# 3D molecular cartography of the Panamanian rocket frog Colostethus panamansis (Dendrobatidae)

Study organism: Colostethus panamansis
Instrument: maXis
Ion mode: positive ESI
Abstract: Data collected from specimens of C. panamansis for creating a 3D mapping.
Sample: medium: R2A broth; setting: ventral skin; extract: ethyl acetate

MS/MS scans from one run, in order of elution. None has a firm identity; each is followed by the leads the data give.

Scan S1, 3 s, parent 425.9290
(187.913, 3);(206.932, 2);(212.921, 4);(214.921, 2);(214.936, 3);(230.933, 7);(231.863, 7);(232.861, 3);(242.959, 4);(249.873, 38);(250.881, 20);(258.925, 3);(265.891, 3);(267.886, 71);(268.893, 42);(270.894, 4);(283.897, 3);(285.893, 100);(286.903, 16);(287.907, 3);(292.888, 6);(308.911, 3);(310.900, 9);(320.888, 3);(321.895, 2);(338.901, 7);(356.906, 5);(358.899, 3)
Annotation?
Likely inorganic or metal-containing ion.

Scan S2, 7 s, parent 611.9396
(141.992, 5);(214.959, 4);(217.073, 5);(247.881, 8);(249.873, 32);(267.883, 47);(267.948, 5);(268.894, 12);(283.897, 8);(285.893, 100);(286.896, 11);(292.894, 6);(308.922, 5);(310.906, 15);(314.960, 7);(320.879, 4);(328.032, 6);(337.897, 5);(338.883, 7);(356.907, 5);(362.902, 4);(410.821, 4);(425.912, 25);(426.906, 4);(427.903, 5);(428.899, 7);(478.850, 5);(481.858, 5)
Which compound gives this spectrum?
Likely inorganic or metal-containing ion. This scan alone may not settle the call.

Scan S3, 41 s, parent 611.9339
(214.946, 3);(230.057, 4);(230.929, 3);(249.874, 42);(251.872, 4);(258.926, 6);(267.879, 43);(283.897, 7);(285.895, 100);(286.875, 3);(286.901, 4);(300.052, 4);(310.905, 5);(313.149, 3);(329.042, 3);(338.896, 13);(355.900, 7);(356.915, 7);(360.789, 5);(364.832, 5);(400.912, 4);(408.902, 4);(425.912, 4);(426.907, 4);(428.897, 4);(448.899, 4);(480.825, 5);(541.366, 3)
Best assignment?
Likely inorganic or metal-containing ion.

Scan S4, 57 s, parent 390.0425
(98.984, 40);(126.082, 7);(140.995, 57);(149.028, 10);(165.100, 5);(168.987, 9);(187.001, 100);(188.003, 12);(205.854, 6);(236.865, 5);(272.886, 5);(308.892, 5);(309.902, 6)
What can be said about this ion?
Tentative formulas, best first: C14H17NO8PS+, score 0.16; C12H17NNaO10S+, score 0.09.

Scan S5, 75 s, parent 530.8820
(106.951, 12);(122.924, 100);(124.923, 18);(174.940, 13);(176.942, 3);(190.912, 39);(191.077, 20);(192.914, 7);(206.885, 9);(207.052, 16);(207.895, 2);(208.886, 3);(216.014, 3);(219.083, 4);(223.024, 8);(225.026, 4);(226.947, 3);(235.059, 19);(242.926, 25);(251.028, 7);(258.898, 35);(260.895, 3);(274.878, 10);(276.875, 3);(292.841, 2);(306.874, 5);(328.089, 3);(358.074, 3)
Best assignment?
Likely inorganic or metal-containing ion.

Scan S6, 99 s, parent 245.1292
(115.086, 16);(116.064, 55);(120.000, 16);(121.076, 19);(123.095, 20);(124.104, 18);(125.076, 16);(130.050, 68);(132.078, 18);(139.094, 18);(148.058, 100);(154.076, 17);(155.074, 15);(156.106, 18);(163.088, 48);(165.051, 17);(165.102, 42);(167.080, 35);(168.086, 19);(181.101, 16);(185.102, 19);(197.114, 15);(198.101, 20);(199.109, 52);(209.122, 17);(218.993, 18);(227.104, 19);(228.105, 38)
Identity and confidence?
Best ion formula, uncertain: C14H17N2O2+.

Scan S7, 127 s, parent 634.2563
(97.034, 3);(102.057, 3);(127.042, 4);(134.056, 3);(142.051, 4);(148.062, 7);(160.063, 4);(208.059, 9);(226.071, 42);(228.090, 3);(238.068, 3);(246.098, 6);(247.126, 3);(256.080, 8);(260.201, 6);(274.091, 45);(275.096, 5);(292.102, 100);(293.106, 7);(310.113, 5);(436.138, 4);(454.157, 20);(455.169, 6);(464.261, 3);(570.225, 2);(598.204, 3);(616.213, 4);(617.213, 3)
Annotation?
[M+H]+ of C24H43NO18; a weak lead is COC(CO)C(OC1OC(CO)C(O)C(OC2(C(=O)O)CC(O)C(NC(C)=O)C(C(O)C(O)CO)O2)C1O)C(O)C(C)O or something close to it. Likely class: Fatty Acyls.
Structure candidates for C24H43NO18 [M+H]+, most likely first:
- COC(CO)C(OC1OC(CO)C(O)C(OC2(C(=O)O)CC(O)C(NC(C)=O)C(C(O)C(O)CO)O2)C1O)C(O)C(C)O: 0.51
- none of these: 0.49
Peaks:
- 142.051 C6H8NO3+
- 148.062 C5H10NO4+
- 208.059 C10H10NO4+
- 226.071 C10H12NO5+
- 246.098 C10H16NO6+
- 256.080 C11H14NO6+
- 260.201 C17H26NO+
- 274.091 C11H16NO7+
- 292.102 C11H18NO8+
- 310.113 C11H20NO9+
- 454.157 C17H28NO13+

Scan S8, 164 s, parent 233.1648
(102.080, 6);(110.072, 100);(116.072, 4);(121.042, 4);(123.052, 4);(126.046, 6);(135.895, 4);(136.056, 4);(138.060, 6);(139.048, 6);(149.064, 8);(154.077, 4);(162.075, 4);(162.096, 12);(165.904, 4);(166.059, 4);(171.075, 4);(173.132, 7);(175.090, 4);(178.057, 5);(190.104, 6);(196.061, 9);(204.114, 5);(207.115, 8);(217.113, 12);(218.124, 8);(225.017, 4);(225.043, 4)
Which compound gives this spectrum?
Tentative formulas, best first: C14H21N2O+, score 0.17.

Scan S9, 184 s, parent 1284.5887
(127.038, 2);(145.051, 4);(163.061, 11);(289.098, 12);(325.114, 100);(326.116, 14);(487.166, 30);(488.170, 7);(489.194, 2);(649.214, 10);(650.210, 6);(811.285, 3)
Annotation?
Best ion formula, uncertain: C58H94NO30+.
Peaks:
- 145.051 C6H9O4+
- 163.061 C6H11O5+
- 325.114 C12H21O10+

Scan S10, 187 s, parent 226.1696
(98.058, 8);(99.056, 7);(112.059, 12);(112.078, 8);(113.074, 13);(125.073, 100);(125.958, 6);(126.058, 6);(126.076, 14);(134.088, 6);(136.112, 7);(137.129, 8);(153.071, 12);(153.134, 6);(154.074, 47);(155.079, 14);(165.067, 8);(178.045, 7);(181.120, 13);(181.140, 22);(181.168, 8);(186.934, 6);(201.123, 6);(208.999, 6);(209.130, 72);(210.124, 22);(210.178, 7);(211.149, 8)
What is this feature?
Low-mass fragments fit 125.073 C6H9N2O+, 99.056 C4H7N2O+.

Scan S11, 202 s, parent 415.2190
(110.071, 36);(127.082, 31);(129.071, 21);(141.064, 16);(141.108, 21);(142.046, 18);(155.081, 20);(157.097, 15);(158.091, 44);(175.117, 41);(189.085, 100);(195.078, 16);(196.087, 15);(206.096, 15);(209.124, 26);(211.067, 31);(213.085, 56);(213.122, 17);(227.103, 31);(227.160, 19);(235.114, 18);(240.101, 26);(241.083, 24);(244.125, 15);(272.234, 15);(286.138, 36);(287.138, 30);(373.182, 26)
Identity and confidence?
No annotation.

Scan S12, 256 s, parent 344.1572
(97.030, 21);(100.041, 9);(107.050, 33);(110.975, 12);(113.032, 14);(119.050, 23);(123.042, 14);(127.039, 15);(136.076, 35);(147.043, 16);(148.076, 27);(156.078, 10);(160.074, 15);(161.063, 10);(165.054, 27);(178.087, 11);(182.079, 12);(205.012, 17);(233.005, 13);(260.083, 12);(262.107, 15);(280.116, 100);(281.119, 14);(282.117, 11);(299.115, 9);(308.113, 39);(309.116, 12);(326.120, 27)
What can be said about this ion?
Low-mass fragments fit 100.041 C4H6NO2+, 97.030 C5H5O2+.

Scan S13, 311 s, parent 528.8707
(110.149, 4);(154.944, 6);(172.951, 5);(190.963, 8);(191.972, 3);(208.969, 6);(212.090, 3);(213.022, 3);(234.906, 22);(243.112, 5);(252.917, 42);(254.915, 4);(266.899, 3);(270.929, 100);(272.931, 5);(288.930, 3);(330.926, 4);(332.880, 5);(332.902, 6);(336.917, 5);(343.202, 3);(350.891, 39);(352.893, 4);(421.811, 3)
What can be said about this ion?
Likely inorganic or metal-containing ion.

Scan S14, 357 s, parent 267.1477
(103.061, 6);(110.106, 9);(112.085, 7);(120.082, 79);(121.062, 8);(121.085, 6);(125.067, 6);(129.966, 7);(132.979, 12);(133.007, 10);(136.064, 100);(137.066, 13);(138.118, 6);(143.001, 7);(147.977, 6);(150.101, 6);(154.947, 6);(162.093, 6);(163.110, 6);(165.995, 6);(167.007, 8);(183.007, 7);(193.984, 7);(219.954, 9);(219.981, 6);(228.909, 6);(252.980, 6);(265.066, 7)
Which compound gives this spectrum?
Tentative formulas, best first: C9H23N4O3S+, score 0.09.

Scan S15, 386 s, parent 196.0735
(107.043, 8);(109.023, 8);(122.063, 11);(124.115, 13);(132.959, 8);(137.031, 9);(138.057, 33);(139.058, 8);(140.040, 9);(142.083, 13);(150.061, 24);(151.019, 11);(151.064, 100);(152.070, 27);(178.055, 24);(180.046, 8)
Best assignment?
Tentative formulas, best first: C8H10N3O3+, score 0.09.

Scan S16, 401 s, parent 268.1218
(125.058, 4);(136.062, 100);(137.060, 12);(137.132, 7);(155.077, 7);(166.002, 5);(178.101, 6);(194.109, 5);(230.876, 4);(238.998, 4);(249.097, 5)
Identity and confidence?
Unassigned.

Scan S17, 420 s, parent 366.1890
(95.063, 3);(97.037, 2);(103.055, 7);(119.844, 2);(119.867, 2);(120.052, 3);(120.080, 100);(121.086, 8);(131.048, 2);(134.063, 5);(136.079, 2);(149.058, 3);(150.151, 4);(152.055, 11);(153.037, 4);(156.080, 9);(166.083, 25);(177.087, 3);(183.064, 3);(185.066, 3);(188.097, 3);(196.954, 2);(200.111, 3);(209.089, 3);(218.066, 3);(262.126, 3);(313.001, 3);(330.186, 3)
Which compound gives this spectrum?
Best ion formula, uncertain: C19H28NO6+.
Structure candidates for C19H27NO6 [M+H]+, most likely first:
- O=C(O)CC(O)CCCCCCC(=O)NC(Cc1ccccc1)C(=O)O (in silico): 0.11
- none of these: 0.89
Peaks:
- 103.055 C8H7+
- 120.080 C8H10N+
- 152.055 C4H10NO5+
- 156.080 C11H10N+

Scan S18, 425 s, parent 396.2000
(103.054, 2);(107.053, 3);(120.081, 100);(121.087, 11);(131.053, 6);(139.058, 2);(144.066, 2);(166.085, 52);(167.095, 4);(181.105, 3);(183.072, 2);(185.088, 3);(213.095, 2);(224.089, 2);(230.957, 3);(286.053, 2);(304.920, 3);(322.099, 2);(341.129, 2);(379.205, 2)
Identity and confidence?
Best ion formula, uncertain: C20H30NO7+.
Peaks:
- 120.081 C8H10N+
- 166.085 C9H12NO2+

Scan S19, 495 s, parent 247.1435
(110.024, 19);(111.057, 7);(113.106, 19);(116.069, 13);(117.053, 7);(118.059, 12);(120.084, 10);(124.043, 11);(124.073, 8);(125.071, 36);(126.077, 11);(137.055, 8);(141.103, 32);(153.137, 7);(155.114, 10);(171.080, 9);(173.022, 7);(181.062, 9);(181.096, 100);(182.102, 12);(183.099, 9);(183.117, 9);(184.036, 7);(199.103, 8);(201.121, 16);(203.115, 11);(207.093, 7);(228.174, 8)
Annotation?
Low-mass fragments fit 116.069 C5H10NO2+, 113.106 C6H13N2+. Tentative formulas, best first: C14H19N2O2+, score 0.44.
